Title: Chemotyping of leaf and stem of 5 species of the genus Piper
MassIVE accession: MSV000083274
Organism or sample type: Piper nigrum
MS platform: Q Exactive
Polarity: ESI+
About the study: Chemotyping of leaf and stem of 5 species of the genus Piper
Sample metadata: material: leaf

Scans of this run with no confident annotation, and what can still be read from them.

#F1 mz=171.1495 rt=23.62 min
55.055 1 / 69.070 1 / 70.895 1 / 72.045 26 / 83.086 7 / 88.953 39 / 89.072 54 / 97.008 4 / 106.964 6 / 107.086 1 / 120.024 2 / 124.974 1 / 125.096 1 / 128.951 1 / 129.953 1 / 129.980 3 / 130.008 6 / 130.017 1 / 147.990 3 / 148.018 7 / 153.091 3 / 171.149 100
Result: [M+H]+ of C9H18N2O; best candidate, uncertain: 3-Cyclohexyl-1,1-dimethylurea, CN(C)C(=O)NC1CCCCC1. Confidence 0.52.
Structure candidates for C9H18N2O [M+H]+, most likely first: 3-Cyclohexyl-1,1-dimethylurea, CN(C)C(=O)NC1CCCCC1: 0.52; none of these: 0.48
Peaks: 171.149: C9H19N2O+ (precursor); 89.072: C3H9N2O+; 83.086: C6H11+; 72.045: C3H6NO+

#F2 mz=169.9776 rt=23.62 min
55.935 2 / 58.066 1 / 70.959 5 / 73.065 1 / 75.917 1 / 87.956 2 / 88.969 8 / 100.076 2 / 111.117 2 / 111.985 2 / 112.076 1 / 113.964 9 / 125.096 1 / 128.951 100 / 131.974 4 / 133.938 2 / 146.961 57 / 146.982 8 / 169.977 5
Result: Reads as inorganic or metal-containing ion. Confidence 0.80.

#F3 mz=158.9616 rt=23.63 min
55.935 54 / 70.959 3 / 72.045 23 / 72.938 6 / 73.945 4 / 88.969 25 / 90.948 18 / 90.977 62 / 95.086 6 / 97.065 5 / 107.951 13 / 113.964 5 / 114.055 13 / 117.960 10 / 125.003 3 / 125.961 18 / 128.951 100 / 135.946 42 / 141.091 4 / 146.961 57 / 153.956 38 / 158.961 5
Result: Reads as inorganic or metal-containing ion. Confidence 0.80.

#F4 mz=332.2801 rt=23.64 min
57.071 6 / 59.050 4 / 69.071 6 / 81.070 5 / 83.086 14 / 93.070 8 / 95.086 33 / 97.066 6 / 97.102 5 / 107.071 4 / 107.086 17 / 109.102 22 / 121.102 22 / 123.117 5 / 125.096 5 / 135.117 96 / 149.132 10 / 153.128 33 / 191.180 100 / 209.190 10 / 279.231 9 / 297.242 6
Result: C18H38NO4+; most likely C18H34O4 as [M+NH4]+. No structure assigned. Confidence 0.89.
Structure candidates for C18H34O4 [M+NH4]+, most likely first: CC(C)CC(C)(C#CC(C)(CC(C)C)OCCO)OCCO: 0.29; none of these: 0.71
Peaks: 297.242: C18H33O3+; 153.128: C10H17O+; 149.132: C11H17+; 135.117: C10H15+; 125.096: C8H13O+; 123.117: C9H15+; 121.102: C9H13+; 109.102: C8H13+; 107.086: C8H11+; 97.102: C7H13+; 97.066: C6H9O+; 95.086: C7H11+; 93.070: C7H9+; 83.086: C6H11+; 81.070: C6H9+; 69.071: C5H9+; 57.071: C4H9+

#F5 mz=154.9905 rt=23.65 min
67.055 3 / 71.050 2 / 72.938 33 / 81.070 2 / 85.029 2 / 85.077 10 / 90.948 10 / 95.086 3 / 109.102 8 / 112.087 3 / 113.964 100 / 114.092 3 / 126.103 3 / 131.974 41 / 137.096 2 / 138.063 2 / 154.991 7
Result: Reads as inorganic or metal-containing ion. Confidence 0.80.

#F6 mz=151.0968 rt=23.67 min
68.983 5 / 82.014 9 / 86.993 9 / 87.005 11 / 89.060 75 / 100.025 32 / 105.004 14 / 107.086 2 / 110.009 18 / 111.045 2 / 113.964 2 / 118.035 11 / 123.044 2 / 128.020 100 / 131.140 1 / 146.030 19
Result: Composition C6H15O4+; not identified further. Some main peaks are unassigned, so the spectrum may be mixed.

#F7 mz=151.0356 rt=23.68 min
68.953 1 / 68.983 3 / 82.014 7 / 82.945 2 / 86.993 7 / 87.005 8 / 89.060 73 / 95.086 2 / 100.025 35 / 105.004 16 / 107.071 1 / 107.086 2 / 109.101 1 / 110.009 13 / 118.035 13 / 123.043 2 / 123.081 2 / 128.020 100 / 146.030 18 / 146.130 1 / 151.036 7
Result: Reads as magnesium adduct ion (MgC5H7N2O2+). Confidence 0.60.

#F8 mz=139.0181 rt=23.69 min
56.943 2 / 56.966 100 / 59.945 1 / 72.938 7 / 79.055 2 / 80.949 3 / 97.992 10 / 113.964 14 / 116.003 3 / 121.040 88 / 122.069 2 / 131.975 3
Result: Reads as calcium adduct ion (CaC4H7N2O+). Confidence 0.92.

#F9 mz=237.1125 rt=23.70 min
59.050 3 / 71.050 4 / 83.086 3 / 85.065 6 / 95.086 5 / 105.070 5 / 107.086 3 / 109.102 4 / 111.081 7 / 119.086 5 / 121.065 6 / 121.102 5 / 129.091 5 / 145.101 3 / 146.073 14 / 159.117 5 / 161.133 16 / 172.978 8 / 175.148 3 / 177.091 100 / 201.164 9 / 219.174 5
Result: [M+H]+ of C13H16O4; best candidate, uncertain: 3,4-dimethoxycinnamyl acetate, COc1ccc(C=CCOC(C)=O)cc1OC. Confidence 0.63.
Structure candidates for C13H16O4 [M+H]+, most likely first: 3,4-dimethoxycinnamyl acetate, COc1ccc(C=CCOC(C)=O)cc1OC: 0.63; [(E)-3-(2,5-dimethoxyphenyl)prop-2-enyl] acetate, COc1ccc(OC)c(C=CCOC(C)=O)c1: 0.06; [(E)-3-(2,4-dimethoxyphenyl)prop-2-enyl] acetate, COc1ccc(C=CCOC(C)=O)c(OC)c1: 0.05; none of these: 0.26
Peaks: 177.091: C11H13O2+; 159.117: C12H15+; 146.073: C10H10O+•; 129.091: C7H13O2+; 121.102: C9H13+; 121.065: C8H9O+; 119.086: C9H11+; 111.081: C7H11O+; 109.102: C8H13+; 105.070: C8H9+; 95.086: C7H11+; 85.065: C5H9O+

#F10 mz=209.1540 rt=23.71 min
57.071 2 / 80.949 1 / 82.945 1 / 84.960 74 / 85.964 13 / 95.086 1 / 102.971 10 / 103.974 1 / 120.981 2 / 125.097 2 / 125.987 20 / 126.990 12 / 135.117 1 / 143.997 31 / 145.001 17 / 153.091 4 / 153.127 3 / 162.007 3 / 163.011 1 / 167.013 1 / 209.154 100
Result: Ion formula probably C13H21O2+. This spectrum alone may not be enough to confirm it. Some main peaks are unassigned, so the spectrum may be mixed.

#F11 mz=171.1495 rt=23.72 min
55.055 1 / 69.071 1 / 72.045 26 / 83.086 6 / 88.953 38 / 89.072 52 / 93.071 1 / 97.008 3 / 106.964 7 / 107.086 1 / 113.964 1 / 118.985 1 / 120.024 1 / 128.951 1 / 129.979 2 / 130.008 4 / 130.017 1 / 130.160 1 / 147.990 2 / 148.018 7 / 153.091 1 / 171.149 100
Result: [M+H]+ of C9H18N2O; best candidate, uncertain: 3-Cyclohexyl-1,1-dimethylurea, CN(C)C(=O)NC1CCCCC1. Confidence 0.52.
Structure candidates for C9H18N2O [M+H]+, most likely first: 3-Cyclohexyl-1,1-dimethylurea, CN(C)C(=O)NC1CCCCC1: 0.52; none of these: 0.48
Peaks: 171.149: C9H19N2O+ (precursor); 89.072: C3H9N2O+; 83.086: C6H11+; 72.045: C3H6NO+

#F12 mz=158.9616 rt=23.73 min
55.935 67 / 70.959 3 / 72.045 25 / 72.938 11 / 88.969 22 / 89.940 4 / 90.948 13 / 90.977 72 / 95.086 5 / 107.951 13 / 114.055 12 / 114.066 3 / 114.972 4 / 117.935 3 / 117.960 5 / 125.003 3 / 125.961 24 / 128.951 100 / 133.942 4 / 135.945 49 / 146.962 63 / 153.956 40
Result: Reads as inorganic or metal-containing ion. Confidence 0.80.

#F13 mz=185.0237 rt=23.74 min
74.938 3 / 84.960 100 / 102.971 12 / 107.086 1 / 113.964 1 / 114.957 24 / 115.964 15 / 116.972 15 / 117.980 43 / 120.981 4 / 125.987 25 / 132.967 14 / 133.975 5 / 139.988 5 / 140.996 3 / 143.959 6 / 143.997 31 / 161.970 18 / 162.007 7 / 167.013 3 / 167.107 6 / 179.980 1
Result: Reads as inorganic or metal-containing ion. Confidence 0.80.

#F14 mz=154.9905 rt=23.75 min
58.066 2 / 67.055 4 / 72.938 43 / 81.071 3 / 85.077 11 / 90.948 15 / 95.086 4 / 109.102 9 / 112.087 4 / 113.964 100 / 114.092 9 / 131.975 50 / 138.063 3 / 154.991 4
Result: Reads as inorganic or metal-containing ion. Confidence 0.80.

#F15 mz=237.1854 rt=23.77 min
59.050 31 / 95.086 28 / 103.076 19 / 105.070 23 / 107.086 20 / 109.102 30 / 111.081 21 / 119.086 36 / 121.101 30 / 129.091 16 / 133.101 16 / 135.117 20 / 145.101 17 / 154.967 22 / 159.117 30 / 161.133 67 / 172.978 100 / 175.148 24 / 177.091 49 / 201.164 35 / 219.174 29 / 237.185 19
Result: C15H25O2+; most likely C15H24O2 as [M+H]+. No structure assigned. Confidence 0.83.
Peaks: 237.185: C15H25O2+ (precursor); 219.174: C15H23O+; 201.164: C15H21+; 175.148: C13H19+; 161.133: C12H17+; 159.117: C12H15+; 135.117: C10H15+; 133.101: C10H13+; 129.091: C7H13O2+; 121.101: C9H13+; 119.086: C9H11+; 111.081: C7H11O+; 109.102: C8H13+; 107.086: C8H11+; 105.070: C8H9+; 103.076: C5H11O2+; 95.086: C7H11+; 59.050: C3H7O+

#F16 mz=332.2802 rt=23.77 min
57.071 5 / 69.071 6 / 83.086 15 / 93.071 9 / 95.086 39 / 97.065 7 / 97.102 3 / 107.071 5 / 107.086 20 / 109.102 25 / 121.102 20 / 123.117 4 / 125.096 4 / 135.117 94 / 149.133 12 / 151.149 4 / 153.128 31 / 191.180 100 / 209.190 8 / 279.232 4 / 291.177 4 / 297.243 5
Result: C18H38NO4+; most likely C18H34O4 as [M+NH4]+. No structure assigned. Confidence 0.89.
Structure candidates for C18H34O4 [M+NH4]+, most likely first: CC(C)CC(C)(C#CC(C)(CC(C)C)OCCO)OCCO: 0.29; none of these: 0.71
Peaks: 297.243: C18H33O3+; 279.232: C18H31O2+; 153.128: C10H17O+; 151.149: C11H19+; 149.133: C11H17+; 135.117: C10H15+; 125.096: C8H13O+; 121.102: C9H13+; 109.102: C8H13+; 107.086: C8H11+; 107.071: C4H11O3+; 97.065: C6H9O+; 95.086: C7H11+; 93.071: C7H9+; 83.086: C6H11+; 69.071: C5H9+; 57.071: C4H9+

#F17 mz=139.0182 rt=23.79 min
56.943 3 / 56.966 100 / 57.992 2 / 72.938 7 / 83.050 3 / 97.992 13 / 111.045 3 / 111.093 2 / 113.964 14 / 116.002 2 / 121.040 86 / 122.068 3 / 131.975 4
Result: Reads as calcium adduct ion (CaC4H7N2O+). Confidence 0.92.

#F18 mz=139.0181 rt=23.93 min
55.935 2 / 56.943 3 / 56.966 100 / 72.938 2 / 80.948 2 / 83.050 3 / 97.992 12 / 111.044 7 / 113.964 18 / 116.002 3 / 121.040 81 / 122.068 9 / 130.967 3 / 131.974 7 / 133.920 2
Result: Reads as calcium adduct ion (CaC4H7N2O+). Confidence 0.92.

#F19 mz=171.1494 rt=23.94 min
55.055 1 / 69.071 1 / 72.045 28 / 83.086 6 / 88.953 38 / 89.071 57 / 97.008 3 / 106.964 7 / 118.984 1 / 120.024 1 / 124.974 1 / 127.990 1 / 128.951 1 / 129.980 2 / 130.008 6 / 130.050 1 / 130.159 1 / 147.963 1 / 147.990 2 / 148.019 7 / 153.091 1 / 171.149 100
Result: [M+H]+ of C9H18N2O; best candidate, uncertain: 3-Cyclohexyl-1,1-dimethylurea, CN(C)C(=O)NC1CCCCC1. Confidence 0.52.
Structure candidates for C9H18N2O [M+H]+, most likely first: 3-Cyclohexyl-1,1-dimethylurea, CN(C)C(=O)NC1CCCCC1: 0.52; none of these: 0.48
Peaks: 171.149: C9H19N2O+ (precursor); 89.071: C3H9N2O+; 83.086: C6H11+; 72.045: C3H6NO+

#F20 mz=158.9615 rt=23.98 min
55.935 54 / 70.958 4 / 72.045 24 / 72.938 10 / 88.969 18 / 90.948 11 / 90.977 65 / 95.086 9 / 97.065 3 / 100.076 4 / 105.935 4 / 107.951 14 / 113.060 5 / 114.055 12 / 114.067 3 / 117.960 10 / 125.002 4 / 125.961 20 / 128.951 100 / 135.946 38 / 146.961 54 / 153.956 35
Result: Reads as inorganic or metal-containing ion. Confidence 0.80.

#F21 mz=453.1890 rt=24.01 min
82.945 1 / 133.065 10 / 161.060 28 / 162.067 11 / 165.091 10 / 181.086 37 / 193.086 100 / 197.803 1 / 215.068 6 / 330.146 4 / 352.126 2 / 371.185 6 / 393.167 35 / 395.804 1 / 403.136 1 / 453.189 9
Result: [M+Na]+ of C24H30O7; probably C=CCc1cc(OC)c(OC(C)C(OC(C)=O)c2ccc(OC)c(OC)c2)c(OC)c1 or a near isomer. Confidence 0.87.
Structure candidates for C24H30O7 [M+Na]+, most likely first: C=CCc1cc(OC)c(OC(C)C(OC(C)=O)c2ccc(OC)c(OC)c2)c(OC)c1: 0.06; C=CCc1ccc(OC)c(OC(C)C(OC(C)=O)c2ccc(OC)c(OC)c2)c1OC: 0.06; C=CCc1cc(OC)c(OC)cc1OC(C)C(OC(C)=O)c1ccc(OC)c(OC)c1: 0.05; none of these: 0.83
Peaks: 453.189: C24H30NaO7+ (precursor); 393.167: C22H26NaO5+; 371.185: C22H27O5+; 215.068: C11H12NaO3+; 193.086: C11H13O3+; 181.086: C10H13O3+; 165.091: C10H13O2+; 162.067: C10H10O2+•; 161.060: C10H9O2+; 133.065: C9H9O+

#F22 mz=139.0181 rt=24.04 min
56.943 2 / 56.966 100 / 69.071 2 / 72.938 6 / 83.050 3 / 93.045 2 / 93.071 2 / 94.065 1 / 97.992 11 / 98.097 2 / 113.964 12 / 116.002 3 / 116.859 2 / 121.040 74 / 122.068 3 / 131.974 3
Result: Reads as calcium adduct ion (CaC4H7N2O+). Confidence 0.92.
